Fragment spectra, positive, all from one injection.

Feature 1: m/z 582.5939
strong (>30%): 281.292 [C18H37N2+] 282.278 [C18H36NO+] 537.534 [C34H69N2O2+]
medium (5-30%): 283.284 299.302 [C18H39N2O+] 300.308 538.540 539.530
ID: Likely N-[2-(hexadecanoylamino)ethyl]octadecanamide, CCCCCCCCCCCCCCCCCC(=O)NCCNC(=O)CCCCCCCCCCCCCCC or a close isomer (C36H72N2O2, [M+NH4]+). RT = 756 s.
Chance of each structure for C36H72N2O2 [M+NH4]+: N-[2-(hexadecanoylamino)ethyl]octadecanamide, CCCCCCCCCCCCCCCCCC(=O)NCCNC(=O)CCCCCCCCCCCCCCC (73%); none of these (27%)

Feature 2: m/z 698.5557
strong (>30%): 184.073 262.252 280.265 518.493 680.543
medium (5-30%): 250.251 256.261 263.255 337.282 500.481 519.498 681.542 695.974 696.474 698.546
weak (<5%): 87.042 124.996 251.258 536.524
ID: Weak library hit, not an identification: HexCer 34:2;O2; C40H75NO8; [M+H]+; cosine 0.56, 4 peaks. No formula scored well. Mass differences fit H2O to 680.543, C6H12O6 to 518.493. RT = 737 s

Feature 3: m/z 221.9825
strong (>30%): 141.957 159.968
medium (5-30%): 79.023 89.964 97.967 98.973 [C3ClN2+] 116.973 [C4H2ClO2+] 123.969 131.947 139.999 [C5H3ClN3+] 140.961 [C2H3Cl2N2O+] 157.973 [C4HClN3O2+] 160.963 174.948 174.988 175.019 175.074 176.981 177.001 180.930 180.973 182.897 182.951 182.979 198.960 204.833 207.935 216.979
ID: Ion formula probably C6H6Cl2N3O2+. RT = 841 s

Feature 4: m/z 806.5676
strong (>30%): 184.073 [C5H15NO4P+] 806.562 [C46H81NO8P+ precursor]
medium (5-30%): 95.084 [C7H11+] 121.099 [C9H13+] 123.117 146.981 191.181 245.229 601.521 603.519 619.472 620.476 [C37H67NO4P+] 623.511 624.492 627.540 744.458 747.494 [C43H72O8P+] 748.500 752.530 [C46H75NO5P+] 802.531 803.542 804.262 804.554
weak (<5%): 86.096 [C5H12N+] 149.096 [C10H13O+] 185.074 437.162 489.239
ID: C46H81NO8P+; most likely C46H80NO8P as [M+H]+. No structure assigned. RT = 781 s

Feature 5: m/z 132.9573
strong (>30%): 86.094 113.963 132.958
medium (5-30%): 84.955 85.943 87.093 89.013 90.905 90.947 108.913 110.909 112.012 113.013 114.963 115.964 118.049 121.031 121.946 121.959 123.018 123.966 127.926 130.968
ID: Reads as iron adduct ion (FeC2H5O3+). This scan alone may not settle the call. RT = 822 s

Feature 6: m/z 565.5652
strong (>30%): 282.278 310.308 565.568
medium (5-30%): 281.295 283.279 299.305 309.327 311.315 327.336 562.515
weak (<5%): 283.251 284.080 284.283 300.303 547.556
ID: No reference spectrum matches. Ranked ion formulas (unconfirmed): C36H73N2O2+ (62% of fragment height). Top candidate: [M+H]+ of C36H72N2O2. Assuming C36H73N2O2+: fragment formulas: 547.556 C36H71N2O+, 327.336 C20H43N2O+, 310.308 C20H40NO+, 299.305 C18H39N2O+, 282.278 C18H36NO+, 281.295 C18H37N2+. RT = 759 s

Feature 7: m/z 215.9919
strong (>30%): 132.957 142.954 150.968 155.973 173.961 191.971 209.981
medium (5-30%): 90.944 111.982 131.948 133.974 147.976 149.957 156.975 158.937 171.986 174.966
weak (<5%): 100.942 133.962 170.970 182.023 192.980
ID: Reads as inorganic or metal-containing ion. RT = 900 s

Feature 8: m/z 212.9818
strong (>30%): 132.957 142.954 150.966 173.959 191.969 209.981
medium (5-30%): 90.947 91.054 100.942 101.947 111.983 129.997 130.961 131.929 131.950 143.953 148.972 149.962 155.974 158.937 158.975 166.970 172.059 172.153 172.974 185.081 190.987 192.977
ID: Reads as inorganic or metal-containing ion. RT = 899 s

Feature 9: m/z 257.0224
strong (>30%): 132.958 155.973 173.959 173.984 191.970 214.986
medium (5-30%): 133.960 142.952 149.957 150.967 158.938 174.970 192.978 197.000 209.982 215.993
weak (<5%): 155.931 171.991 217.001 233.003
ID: Reads as inorganic or metal-containing ion. RT = 860 s

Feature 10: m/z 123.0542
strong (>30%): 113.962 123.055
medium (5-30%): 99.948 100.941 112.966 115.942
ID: Ion formula probably C6H7N2O+. Some main peaks are unassigned, so the spectrum may be mixed. RT = 846 s

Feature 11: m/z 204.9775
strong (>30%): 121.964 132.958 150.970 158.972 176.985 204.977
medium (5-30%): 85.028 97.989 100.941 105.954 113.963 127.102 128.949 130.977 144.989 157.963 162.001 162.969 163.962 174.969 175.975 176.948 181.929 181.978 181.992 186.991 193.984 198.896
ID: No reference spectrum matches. No formula scored well. Mass differences fit CH2O2 to 158.972, C2H2O3 to 130.977. RT = 847 s

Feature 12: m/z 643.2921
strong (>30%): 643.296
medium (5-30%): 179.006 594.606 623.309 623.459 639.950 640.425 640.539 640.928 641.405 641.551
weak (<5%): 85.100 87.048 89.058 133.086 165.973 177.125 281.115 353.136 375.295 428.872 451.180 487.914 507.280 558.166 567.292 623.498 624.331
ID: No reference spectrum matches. No formula scored well. Small ions: 89.058 C4H9O2+, 85.100 C6H13+. RT = 725 s

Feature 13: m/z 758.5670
strong (>30%): 184.072 [C5H15NO4P+]
medium (5-30%): 755.545 758.569 [C42H81NO8P+ precursor]
weak (<5%): 185.077
ID: A weak lead: PC 34:2, C42H80NO8P, [M+H]+. RT = 734 s

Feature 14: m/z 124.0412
strong (>30%): 78.034 [C5H4N+] 80.048 [C5H6N+] 124.038 [C6H6NO2+ precursor]
medium (5-30%): 82.065 84.960 99.946 102.999
ID: C6H6NO2+; most likely C6H5NO2 as [M+H]+. No structure assigned. RT = 900 s.
Chance of each structure for C6H5NO2 [M+H]+: nicotinic acid, O=C(O)c1cccnc1 (26%); Isonicotinic acid, O=C(O)c1ccncc1 (4%); none of these (70%)

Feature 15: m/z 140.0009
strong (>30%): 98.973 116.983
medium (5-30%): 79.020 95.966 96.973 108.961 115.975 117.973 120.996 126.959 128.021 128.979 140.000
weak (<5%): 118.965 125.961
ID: Reads as inorganic or metal-containing ion. RT = 881 s

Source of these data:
Source: Mus musculus
Mass spectrometer: Bruker impact HD (Q-TOF)
This injection: time: embryonic day 15.5
Study: Maternal and fetal metabolites during MIA (mosue) E15.5
Tags: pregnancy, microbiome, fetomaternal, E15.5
